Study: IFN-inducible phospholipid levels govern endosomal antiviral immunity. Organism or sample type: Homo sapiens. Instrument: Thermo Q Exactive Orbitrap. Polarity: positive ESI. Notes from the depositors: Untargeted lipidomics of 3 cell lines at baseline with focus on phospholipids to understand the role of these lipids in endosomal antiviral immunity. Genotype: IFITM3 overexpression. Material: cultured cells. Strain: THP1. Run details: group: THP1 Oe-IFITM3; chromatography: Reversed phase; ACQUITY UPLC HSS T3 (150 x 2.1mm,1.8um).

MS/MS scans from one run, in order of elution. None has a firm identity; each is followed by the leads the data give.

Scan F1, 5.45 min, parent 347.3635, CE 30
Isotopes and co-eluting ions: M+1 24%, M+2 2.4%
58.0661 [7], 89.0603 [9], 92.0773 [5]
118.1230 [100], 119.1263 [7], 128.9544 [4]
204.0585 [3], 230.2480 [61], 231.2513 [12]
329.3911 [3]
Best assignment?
Low-mass fragments fit 118.1230 C6H16NO+, 89.0603 C4H9O2+, 58.0661 C3H8N+.

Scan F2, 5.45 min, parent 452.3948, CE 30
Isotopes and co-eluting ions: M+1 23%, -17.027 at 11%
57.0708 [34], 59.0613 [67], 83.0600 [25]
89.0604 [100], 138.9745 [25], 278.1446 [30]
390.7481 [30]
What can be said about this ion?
Best ion formula, uncertain: C24H54NO6+. The call may need more than this one scan. Much of the strong signal is not assigned to this ion.

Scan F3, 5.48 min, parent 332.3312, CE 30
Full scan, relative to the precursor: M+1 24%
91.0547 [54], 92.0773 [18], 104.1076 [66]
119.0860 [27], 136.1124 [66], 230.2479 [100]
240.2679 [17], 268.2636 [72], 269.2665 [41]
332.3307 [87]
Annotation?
Best ion formula, uncertain: C23H42N+. The call may need more than this one scan. Much of the strong signal is not assigned to this ion.

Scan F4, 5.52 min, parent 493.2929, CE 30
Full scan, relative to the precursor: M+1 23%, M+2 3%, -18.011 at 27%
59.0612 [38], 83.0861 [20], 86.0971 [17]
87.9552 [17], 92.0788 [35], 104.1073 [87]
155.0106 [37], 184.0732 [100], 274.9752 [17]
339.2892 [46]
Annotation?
Low-mass fragments fit 104.1073 C5H14NO+, 86.0971 C5H12N+, 83.0861 C6H11+, 59.0612 C2H7N2+.

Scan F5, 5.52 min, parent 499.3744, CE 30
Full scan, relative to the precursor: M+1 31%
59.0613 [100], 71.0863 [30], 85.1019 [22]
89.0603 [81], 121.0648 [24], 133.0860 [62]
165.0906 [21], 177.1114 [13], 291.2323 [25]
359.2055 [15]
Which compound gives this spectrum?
Best ion formula, uncertain: C27H51N2O6+. Another ion of the same compound would help confirm this. (p = 0.76).
Annotated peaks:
291.2323: C19H31O2+
121.0648: C8H9O+
85.1019: C6H13+
71.0863: C5H11+
59.0613: C2H7N2+

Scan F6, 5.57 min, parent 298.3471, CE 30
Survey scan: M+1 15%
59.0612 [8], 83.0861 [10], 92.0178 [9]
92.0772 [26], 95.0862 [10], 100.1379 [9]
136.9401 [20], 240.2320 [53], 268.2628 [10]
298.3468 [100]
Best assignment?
Low-mass fragments fit 95.0862 C7H11+, 83.0861 C6H11+, 59.0612 C2H7N2+.

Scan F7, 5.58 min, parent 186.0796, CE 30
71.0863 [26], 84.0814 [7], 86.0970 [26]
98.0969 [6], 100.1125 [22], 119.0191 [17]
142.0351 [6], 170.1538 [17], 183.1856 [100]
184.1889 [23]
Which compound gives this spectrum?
Low-mass fragments fit 98.0969 C6H12N+, 84.0814 C5H10N+, 71.0863 C5H11+. The spectrum may be mixed.

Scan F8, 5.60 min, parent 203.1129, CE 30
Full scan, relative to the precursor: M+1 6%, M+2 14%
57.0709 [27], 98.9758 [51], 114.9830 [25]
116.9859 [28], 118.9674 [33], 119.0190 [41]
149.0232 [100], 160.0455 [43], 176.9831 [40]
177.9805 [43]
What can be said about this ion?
Unassigned.

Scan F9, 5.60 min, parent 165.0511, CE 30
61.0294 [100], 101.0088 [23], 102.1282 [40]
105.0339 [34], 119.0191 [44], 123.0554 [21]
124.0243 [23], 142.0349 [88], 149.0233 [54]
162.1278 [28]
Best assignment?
Low-mass fragments fit 61.0294 C2H5O2+. The spectrum may be mixed.

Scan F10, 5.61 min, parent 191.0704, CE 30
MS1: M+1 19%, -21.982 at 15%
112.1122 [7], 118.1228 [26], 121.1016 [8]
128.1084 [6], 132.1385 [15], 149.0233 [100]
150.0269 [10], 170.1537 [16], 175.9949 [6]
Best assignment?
Best ion formula, uncertain: C11H11O3+. The call may need more than this one scan. (p = 0.67).
Candidates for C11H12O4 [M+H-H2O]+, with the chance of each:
2-propoxycarbonylbenzoic acid, CCCOC(=O)c1ccccc1C(=O)O, p=0.31
none of these, p=0.69
Annotated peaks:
149.0233: C8H5O3+ (C3H6 lost)

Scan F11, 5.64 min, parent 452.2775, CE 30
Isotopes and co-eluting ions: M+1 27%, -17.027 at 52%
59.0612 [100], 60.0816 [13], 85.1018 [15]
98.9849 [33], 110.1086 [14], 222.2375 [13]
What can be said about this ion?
Best ion formula, uncertain: C23H43KNO5+. Another ion of the same compound would help confirm this. Much of the strong signal is not assigned to this ion.

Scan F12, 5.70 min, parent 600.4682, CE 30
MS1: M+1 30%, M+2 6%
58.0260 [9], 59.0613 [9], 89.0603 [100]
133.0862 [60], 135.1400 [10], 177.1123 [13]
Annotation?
Likely Polidocanol, CCCCCCCCCCCCOCCOCCOCCOCCOCCOCCOCCOCCOCCO or a close isomer (C30H62O10, [M+NH4]+). Class: Organooxygen compounds. (p = 0.86).
Candidates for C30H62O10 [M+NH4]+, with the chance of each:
Polidocanol, CCCCCCCCCCCCOCCOCCOCCOCCOCCOCCOCCOCCOCCO, p=0.86
none of these, p=0.14
Annotated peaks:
177.1123: C8H17O4+
133.0862: C6H13O3+
89.0603: C4H9O2+

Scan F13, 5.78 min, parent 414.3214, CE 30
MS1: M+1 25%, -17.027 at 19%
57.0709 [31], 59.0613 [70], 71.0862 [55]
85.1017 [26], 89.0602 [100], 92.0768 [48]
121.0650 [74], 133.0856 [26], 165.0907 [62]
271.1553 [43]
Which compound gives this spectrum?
Best ion formula, uncertain: C23H44NO5+. The call may need more than this one scan. (p = 0.82).
Annotated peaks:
271.1553: C14H23O5+
165.0907: C10H13O2+
121.0650: C8H9O+
85.1017: C6H13+
71.0862: C5H11+
57.0709: C4H9+

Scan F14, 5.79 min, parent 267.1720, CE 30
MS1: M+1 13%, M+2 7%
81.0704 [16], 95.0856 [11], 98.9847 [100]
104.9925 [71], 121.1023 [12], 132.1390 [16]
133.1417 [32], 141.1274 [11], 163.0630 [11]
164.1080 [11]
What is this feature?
[M+H]+ of C12H27O4P; best candidate, uncertain: Tributyl phosphate, CCCCOP(=O)(OCCCC)OCCCC. Much of the strong signal is not assigned to this ion.

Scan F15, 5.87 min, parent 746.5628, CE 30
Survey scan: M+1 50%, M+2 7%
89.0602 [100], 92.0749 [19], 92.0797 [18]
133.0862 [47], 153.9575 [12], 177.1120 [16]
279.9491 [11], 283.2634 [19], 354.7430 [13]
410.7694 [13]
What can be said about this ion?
Best ion formula, uncertain: C37H80NO13+. A better scan would help confirm this. (p = 0.72).
Candidates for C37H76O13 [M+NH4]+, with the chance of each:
CCCCCCCCCCCCCOCCOCCOCCOCCOCCOCCOCCOCCOCCOCCOCCOCCO, p=0.13
none of these, p=0.87
Annotated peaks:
283.2634: C18H35O2+
177.1120: C8H17O4+
133.0862: C6H13O3+
89.0602: C4H9O2+
